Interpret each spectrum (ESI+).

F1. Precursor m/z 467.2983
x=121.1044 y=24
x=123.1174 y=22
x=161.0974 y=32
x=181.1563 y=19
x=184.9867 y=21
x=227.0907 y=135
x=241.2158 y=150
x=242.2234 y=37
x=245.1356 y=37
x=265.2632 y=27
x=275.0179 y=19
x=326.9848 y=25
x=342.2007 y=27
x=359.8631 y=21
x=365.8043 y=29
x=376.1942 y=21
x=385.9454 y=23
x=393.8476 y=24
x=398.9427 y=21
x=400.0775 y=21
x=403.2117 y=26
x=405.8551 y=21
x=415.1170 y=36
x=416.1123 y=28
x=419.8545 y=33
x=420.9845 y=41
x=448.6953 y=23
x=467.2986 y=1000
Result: Tentative composition C24H44NaO7+. This ion alone may not settle the call. tR 9.3 min.

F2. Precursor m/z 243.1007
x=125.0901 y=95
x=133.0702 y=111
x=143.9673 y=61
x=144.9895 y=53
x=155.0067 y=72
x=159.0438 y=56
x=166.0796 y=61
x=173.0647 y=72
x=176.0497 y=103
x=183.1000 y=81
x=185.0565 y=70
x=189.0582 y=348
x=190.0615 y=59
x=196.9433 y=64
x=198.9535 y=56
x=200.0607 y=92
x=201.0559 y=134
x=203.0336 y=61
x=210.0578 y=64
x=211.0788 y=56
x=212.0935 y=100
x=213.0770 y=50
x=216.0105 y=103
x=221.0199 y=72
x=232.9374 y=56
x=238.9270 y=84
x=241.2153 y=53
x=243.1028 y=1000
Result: The ion is C15H15O3+. This scan alone may not settle the call. tR 9.5 min.

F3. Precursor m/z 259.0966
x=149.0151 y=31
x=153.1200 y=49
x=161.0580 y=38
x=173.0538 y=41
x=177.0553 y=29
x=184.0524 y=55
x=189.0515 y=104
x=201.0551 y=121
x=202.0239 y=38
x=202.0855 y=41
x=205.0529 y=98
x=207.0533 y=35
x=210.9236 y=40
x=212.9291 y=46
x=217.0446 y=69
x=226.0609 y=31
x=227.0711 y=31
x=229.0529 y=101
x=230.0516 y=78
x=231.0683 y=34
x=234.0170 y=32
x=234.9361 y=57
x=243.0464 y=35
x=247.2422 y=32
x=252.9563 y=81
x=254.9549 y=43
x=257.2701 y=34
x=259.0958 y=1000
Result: Tentative composition C15H15O4+. tR 9.4 min.

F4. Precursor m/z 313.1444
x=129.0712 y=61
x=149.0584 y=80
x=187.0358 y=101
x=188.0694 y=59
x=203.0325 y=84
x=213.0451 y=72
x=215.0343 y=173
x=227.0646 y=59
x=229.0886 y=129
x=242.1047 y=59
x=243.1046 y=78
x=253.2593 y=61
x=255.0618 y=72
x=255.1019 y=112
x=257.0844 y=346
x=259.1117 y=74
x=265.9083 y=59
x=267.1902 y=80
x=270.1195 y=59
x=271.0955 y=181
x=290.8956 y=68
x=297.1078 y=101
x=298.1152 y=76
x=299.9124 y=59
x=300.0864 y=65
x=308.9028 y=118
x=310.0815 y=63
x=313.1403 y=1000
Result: Tentative composition C19H21O4+. Possibly formed in the source. tR 9.3 min.

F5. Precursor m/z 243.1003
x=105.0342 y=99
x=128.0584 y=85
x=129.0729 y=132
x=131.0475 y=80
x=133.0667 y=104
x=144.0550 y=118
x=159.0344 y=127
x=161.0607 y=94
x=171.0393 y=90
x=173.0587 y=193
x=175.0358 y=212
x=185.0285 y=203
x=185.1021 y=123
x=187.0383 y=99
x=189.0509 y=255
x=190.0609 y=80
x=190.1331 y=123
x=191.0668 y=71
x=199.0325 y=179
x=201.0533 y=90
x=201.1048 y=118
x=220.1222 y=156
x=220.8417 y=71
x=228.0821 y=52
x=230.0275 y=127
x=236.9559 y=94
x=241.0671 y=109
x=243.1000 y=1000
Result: Tentative composition C15H15O3+. Much of the strong signal is not assigned to this ion. tR 9.4 min.

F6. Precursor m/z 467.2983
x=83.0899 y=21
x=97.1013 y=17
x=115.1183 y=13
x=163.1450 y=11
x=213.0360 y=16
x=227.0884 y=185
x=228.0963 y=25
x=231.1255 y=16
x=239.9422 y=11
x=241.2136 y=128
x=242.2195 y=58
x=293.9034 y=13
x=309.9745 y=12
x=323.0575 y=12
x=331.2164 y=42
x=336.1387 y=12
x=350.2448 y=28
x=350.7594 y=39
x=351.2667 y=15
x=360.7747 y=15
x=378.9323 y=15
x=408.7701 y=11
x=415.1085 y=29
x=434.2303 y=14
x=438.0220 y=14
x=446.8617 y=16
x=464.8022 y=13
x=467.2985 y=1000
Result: Tentative composition C24H44NaO7+. This ion alone may not settle the call. tR 9.3 min.

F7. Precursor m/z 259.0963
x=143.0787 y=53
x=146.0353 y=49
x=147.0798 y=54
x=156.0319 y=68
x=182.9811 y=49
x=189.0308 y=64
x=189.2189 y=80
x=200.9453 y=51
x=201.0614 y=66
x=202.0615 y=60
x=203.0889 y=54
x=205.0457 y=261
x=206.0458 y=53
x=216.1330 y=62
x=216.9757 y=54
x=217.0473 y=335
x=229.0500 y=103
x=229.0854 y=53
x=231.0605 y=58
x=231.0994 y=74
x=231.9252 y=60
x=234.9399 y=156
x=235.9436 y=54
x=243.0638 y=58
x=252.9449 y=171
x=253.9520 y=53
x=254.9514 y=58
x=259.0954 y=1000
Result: The ion is C15H15O4+. tR 9.4 min.

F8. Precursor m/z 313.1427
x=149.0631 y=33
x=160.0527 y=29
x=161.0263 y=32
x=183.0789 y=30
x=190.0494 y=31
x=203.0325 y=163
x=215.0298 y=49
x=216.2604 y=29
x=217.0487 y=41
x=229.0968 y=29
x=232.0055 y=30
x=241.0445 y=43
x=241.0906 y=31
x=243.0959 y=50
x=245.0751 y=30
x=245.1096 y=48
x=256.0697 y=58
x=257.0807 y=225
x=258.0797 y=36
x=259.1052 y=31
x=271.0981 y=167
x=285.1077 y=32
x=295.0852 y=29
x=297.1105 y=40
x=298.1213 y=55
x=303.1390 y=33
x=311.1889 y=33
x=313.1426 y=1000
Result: The ion is C19H21O4+. Possibly formed in the source. tR 9.3 min.

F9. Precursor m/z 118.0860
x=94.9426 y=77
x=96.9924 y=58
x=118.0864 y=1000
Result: Tentative composition C5H12NO2+. tR 9.4 min.

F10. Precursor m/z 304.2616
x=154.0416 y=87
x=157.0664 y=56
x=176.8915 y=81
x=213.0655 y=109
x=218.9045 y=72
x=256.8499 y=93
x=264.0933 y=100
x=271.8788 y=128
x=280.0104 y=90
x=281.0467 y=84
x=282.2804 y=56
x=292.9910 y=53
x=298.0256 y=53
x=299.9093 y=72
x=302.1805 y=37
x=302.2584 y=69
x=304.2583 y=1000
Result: The ion is C18H35NNaO+. This ion alone may not settle the call. tR 9.4 min.

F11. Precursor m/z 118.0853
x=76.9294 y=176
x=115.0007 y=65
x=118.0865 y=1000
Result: The ion is C5H12NO2+. This scan alone may not settle the call. tR 9.4 min.

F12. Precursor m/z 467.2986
x=87.0492 y=15
x=135.0009 y=17
x=225.9354 y=16
x=227.0881 y=144 = C9H16NaO5+
x=234.8898 y=16
x=241.2173 y=168 = C15H29O2+
x=242.2183 y=72
x=300.0752 y=25
x=313.1361 y=26
x=331.2206 y=20
x=332.2218 y=19
x=332.9496 y=18
x=333.2254 y=19 = C17H33O6+
x=337.7765 y=20
x=350.2563 y=18
x=350.7583 y=17
x=369.2473 y=20
x=373.8749 y=16
x=380.2523 y=18
x=397.0933 y=15
x=404.0769 y=17
x=409.2136 y=18
x=415.0854 y=27
x=415.1122 y=33
x=417.0557 y=17
x=434.1745 y=16
x=464.3105 y=16
x=467.2985 y=1000 = C24H44NaO7+ precursor
Result: Tentative composition C24H44NaO7+. This ion alone may not settle the call. tR 9.3 min.

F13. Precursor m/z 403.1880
x=319.0982 y=45
x=334.1159 y=381
x=335.1257 y=601 = C19H20NaO4+ (loss of C5H8)
x=336.1282 y=99
x=403.1884 y=1000 = C24H28NaO4+ precursor
Result: Tentative composition C24H28NaO4+. This scan alone may not settle the call. tR 9.3 min.

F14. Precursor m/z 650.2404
x=157.1099 y=30
x=157.9603 y=32
x=201.0575 y=49
x=242.0379 y=71
x=243.0427 y=53
x=255.0496 y=55 = C11H11O7+
x=257.0815 y=53 = C15H13O4+
x=258.0799 y=36 = C7H16NO9+
x=272.0546 y=39 = C14H10NO5+
x=280.0536 y=39
x=283.0958 y=30 = C17H15O4+
x=296.0604 y=41
x=296.0917 y=44 = C17H14NO4+
x=310.0696 y=47 = C17H12NO5+
x=310.1073 y=214 = C18H16NO4+
x=311.1095 y=74
x=322.0636 y=31
x=326.1079 y=33
x=338.0608 y=38
x=338.1032 y=277 = C19H16NO5+
x=339.1035 y=96
x=340.1216 y=167
x=342.1257 y=38
x=377.3759 y=50
x=459.3399 y=40
x=552.7203 y=37
x=595.1794 y=38
x=650.2419 y=1000 = C38H36NO9+ precursor
Result: The ion is C38H36NO9+. This scan alone may not settle the call. tR 9.5 min.

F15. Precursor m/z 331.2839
x=81.0292 y=103
x=81.0736 y=120
x=83.0870 y=205
x=95.0842 y=82 = C7H11+
x=97.1021 y=103 = C7H13+
x=109.0999 y=72 = C8H13+
x=123.1166 y=171 = C9H15+
x=130.9626 y=99
x=149.0590 y=79
x=150.1378 y=86
x=169.0777 y=79
x=190.9631 y=68
x=217.1479 y=79
x=228.0750 y=106
x=230.0801 y=72
x=235.0286 y=147
x=239.2357 y=1000 = C16H31O+ (loss of C3H8O3)
x=249.2949 y=134
x=251.1506 y=116
x=257.2489 y=123 = C16H33O2+ (loss of C3H6O2)
x=279.1389 y=89
x=280.0976 y=99
x=288.1968 y=103
x=295.8697 y=130
x=303.1211 y=96
x=305.8792 y=86
x=313.2736 y=949 = C19H37O3+ (loss of H2O)
x=314.2827 y=250
Result: Ion C19H39O4+, likely [M+H]+ of C19H38O4; structure open. Class: Glycerolipids. tR 9.4 min.

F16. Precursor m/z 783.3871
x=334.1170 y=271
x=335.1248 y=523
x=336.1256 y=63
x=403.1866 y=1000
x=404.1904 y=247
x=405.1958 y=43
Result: Tentative composition C48H56NaO8+. Class: Coumarins and derivatives. tR 9.3 min.

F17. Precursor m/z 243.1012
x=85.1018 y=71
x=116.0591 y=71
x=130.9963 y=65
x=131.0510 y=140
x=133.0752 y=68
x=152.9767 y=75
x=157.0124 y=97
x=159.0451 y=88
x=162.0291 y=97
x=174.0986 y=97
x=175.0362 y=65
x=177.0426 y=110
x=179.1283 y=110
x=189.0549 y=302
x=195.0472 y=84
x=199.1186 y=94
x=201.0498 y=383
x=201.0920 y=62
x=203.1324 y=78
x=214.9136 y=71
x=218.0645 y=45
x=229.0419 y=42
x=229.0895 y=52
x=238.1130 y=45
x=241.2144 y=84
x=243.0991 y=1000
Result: The ion is C15H15O3+. This scan alone may not settle the call. tR 9.4 min.

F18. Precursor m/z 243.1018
x=95.0869 y=99 = C7H11+
x=128.0656 y=121
x=129.0752 y=161
x=131.0501 y=448 = C9H7O+
x=143.0511 y=76
x=159.0468 y=148
x=159.0759 y=144
x=173.0588 y=265 = C11H9O2+ (loss of C4H6O)
x=174.0211 y=76
x=175.0384 y=206 = C10H7O3+ (loss of C5H8)
x=177.0363 y=94
x=187.0753 y=85 = C12H11O2+ (loss of C3H4O)
x=189.0552 y=1000 = C11H9O3+ (loss of C4H6)
x=191.0320 y=85
x=192.9095 y=117
x=199.0316 y=121
x=201.0532 y=341 = C12H9O3+ (loss of C3H6)
x=205.0823 y=108
x=213.0455 y=76
x=213.0888 y=126
x=215.1043 y=126
x=216.0895 y=76
x=220.9102 y=81
x=225.0993 y=94
x=227.9479 y=99
x=228.0748 y=76
x=239.9341 y=130
x=243.0994 y=879 = C15H15O3+ precursor
Result: The ion is C15H15O3+. Class: Coumarins and derivatives. tR 9.5 min.
Ranked candidates for C15H16O4 [M+H-H2O]+: Auraptenol, C=C(C)C(O)Cc1c(OC)ccc2ccc(=O)oc12 (0.21); Micromarin F, COc1ccc2ccc(=O)oc2c1CC=C(C)CO (0.10); other (0.69)

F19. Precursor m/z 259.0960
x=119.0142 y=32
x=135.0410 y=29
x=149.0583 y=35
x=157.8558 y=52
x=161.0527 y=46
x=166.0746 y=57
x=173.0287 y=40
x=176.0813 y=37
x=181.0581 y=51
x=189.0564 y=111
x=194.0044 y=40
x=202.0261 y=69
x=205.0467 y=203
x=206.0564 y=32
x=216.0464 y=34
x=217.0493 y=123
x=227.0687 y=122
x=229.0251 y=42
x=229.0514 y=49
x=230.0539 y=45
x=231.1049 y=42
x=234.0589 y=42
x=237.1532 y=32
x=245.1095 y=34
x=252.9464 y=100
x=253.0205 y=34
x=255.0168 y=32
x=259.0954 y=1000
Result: The ion is C15H15O4+. tR 9.4 min.

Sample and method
Sample origin: Citrus sinensis
MS platform: maXis 4G
Preparation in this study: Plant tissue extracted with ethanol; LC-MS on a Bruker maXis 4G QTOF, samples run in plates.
Material: Roots
Strain: Parson Brown
Genotype: rootstock: Sour Orange
Health: Sick
Hlb disease rating: 3.5
Project: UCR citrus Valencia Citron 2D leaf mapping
